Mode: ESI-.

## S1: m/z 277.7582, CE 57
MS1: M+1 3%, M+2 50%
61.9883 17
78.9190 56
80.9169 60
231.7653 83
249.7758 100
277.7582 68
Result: Likely inorganic or metal-containing ion. Elutes at 4.2 min.

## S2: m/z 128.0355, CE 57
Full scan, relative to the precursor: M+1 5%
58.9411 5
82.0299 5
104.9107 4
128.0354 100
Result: Ion formula C5H6NO3-; adduct and structure open. Elutes at 3.8 min.

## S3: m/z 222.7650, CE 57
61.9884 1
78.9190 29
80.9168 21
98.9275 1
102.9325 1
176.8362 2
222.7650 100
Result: Likely inorganic or metal-containing ion. This scan alone may not settle the call. Elutes at 4.4 min.

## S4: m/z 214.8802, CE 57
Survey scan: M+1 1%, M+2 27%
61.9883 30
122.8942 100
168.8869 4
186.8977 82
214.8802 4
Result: Likely inorganic or metal-containing ion. Elutes at 3.7 min.

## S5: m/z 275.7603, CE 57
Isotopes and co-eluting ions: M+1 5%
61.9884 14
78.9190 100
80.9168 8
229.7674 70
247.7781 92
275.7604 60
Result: Likely inorganic or metal-containing ion. Elutes at 4.1 min.

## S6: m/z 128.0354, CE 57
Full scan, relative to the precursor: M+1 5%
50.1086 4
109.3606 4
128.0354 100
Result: Best ion formula, uncertain: C5H6NO3-. This scan alone may not settle the call. Elutes at 3.8 min.

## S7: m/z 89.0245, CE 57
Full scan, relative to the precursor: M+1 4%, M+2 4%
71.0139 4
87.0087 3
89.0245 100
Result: Ion C3H5O3-, likely [M-H]- of C3H6O3; structure open. Likely class: Organooxygen compounds. This scan alone may not settle the call. Elutes at 3.9 min.
Annotated peaks: 71.0139 C3H3O2- (loss of H2O); 89.0245 precursor
Possible structures for C3H6O3 [M-H]- (probability): Dihydroxyacetone, O=C(CO)CO (47%); 1,1-dihydroxypropan-2-one, CC(=O)C(O)O (5%); other (48%)

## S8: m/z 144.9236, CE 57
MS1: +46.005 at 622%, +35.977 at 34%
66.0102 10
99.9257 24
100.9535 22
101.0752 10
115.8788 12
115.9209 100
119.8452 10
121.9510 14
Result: Likely inorganic or metal-containing ion. Elutes at 3.7 min.

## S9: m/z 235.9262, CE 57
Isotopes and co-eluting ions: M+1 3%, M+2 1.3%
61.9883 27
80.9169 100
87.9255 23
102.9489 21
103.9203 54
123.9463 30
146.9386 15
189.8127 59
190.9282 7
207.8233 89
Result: Likely inorganic or metal-containing ion. Elutes at 4.3 min.

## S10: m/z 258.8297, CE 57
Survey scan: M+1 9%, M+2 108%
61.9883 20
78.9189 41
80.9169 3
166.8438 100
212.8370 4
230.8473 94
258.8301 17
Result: Likely inorganic or metal-containing ion. Elutes at 4.3 min.

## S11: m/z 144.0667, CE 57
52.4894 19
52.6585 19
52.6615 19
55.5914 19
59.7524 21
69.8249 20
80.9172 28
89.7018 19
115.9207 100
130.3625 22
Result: Ion formula C6H10NO3-; adduct and structure open. This scan alone may not settle the call. Some main peaks are unassigned, so the spectrum may be mixed. Elutes at 4.2 min.

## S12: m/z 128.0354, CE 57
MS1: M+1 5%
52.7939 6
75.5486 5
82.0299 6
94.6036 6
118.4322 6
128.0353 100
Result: Ion formula C5H6NO3-; adduct and structure open. This scan alone may not settle the call. Elutes at 4.0 min.

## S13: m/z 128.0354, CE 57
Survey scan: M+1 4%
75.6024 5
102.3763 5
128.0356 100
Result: Ion formula C5H6NO3-; adduct and structure open. This scan alone may not settle the call. Elutes at 3.6 min.

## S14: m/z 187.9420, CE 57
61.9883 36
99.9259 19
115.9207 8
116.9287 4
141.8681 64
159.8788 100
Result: Likely inorganic or metal-containing ion. The spectrum may be mixed. Elutes at 3.8 min.

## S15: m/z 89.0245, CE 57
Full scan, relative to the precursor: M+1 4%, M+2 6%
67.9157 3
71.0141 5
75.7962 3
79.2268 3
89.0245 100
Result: Best ion formula, uncertain: C3H5O3-. Elutes at 3.8 min.

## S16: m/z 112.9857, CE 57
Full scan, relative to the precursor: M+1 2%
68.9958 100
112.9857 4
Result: [M-H]- of C2HF3O2, probably Trifluoroacetic acid, O=C(O)C(F)(F)F. This scan alone may not settle the call. Elutes at 4.3 min.
Annotated peaks: 68.9958 CF3- (loss of CO2); 112.9857 precursor
Possible structures for C2HF3O2 [M-H]- (probability): Trifluoroacetic acid, O=C(O)C(F)(F)F (76%); other (24%)

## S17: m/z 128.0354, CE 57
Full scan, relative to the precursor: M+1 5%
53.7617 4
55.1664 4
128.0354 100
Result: Best ion formula, uncertain: C5H6NO3-. This scan alone may not settle the call. Elutes at 3.9 min.

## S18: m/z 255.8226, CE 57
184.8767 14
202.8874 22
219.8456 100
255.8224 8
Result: Likely inorganic or metal-containing ion. Elutes at 3.7 min.

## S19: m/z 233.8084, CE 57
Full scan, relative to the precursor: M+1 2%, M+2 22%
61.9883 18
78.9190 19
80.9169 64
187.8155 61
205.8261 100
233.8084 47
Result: Likely inorganic or metal-containing ion. Elutes at 4.3 min.

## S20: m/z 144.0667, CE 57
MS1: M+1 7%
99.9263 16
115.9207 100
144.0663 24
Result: Best ion formula, uncertain: C6H10NO3-. This scan alone may not settle the call. Some main peaks are unassigned, so the spectrum may be mixed. Elutes at 3.9 min.

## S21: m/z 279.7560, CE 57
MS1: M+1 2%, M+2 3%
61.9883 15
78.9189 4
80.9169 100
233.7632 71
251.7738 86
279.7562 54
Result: Likely inorganic or metal-containing ion. Elutes at 4.3 min.

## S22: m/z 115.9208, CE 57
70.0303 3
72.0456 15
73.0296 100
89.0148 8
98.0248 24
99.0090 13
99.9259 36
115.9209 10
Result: No formula scored well. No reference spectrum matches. The spectrum may be mixed. Elutes at 3.8 min.

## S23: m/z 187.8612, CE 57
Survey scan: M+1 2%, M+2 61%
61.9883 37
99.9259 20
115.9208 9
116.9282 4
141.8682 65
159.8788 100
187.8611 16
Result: Likely inorganic or metal-containing ion. Elutes at 3.8 min.

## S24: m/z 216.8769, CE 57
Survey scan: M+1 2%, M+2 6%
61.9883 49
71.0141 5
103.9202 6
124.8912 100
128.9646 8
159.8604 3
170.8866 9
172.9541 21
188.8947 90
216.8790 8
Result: Likely inorganic or metal-containing ion. Elutes at 3.9 min.

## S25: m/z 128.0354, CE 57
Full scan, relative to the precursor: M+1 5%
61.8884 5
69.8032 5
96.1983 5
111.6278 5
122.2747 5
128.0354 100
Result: Ion formula C5H6NO3-; adduct and structure open. This scan alone may not settle the call. Elutes at 4.3 min.

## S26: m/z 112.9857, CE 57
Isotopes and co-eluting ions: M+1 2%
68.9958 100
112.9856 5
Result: [M-H]- of C2HF3O2; best candidate, uncertain: Trifluoroacetic acid, O=C(O)C(F)(F)F. Likely class: Carboxylic acids and derivatives. This scan alone may not settle the call. Elutes at 4.2 min.
Annotated peaks: 68.9958 CF3- (loss of CO2); 112.9856 precursor
Possible structures for C2HF3O2 [M-H]- (probability): Trifluoroacetic acid, O=C(O)C(F)(F)F (64%); 2,2-difluoro-2-hydroxyacetyl fluoride, O=C(F)C(O)(F)F (3%); other (33%)

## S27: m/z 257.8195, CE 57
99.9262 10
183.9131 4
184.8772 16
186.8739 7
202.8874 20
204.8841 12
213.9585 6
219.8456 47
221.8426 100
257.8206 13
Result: Likely inorganic or metal-containing ion. Elutes at 3.7 min.

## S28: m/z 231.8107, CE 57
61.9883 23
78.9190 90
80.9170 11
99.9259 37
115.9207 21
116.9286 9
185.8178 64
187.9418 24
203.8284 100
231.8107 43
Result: Likely inorganic or metal-containing ion. The spectrum may be mixed. Elutes at 4.3 min.

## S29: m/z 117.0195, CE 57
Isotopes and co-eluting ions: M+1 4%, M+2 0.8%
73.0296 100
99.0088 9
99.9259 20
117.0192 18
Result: [M-H]- of C4H6O4, probably Succinic acid, O=C(O)CCC(=O)O. Elutes at 3.8 min.
Annotated peaks: 73.0296 C3H5O2- (loss of CO2); 99.0088 C4H3O3- (loss of H2O); 117.0192 precursor
Possible structures for C4H6O4 [M-H]- (probability): Succinic acid, O=C(O)CCC(=O)O (75%); other (25%)

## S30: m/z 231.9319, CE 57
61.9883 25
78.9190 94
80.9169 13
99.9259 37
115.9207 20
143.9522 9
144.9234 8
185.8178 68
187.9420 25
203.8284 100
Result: Likely inorganic or metal-containing ion. The spectrum may be mixed. Elutes at 4.3 min.

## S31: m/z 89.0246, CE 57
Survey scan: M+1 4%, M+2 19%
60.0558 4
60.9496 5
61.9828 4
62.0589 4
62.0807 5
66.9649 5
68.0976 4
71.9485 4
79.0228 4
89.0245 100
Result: Ion formula C3H5O3-; adduct and structure open. This scan alone may not settle the call. Elutes at 3.7 min.

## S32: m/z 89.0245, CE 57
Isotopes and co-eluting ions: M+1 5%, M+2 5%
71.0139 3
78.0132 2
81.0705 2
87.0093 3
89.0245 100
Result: Ion C3H5O3-, likely [M-H]- of C3H6O3; structure open. Elutes at 4.1 min.

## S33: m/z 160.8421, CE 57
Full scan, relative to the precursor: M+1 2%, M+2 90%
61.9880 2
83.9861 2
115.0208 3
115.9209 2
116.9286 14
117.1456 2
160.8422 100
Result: Likely inorganic or metal-containing ion. This scan alone may not settle the call. Elutes at 4.0 min.

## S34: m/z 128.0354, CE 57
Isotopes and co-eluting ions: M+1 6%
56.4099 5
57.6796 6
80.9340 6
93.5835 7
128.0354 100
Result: Best ion formula, uncertain: C5H6NO3-. This scan alone may not settle the call. Elutes at 3.7 min.

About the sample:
Study organism: Eggerthella lenta
MS platform: Thermo Q Exactive HF hybrid Orbitrap
Sample: time: 44; time point: TP3; material: Bacterial culture supernatant; sample: HR_2243_TP3i_2; strain: 2243; chromatography: HILIC; ACQUITY UPLC BEH Amide (150 x 2.1mm,1.7um)
Project: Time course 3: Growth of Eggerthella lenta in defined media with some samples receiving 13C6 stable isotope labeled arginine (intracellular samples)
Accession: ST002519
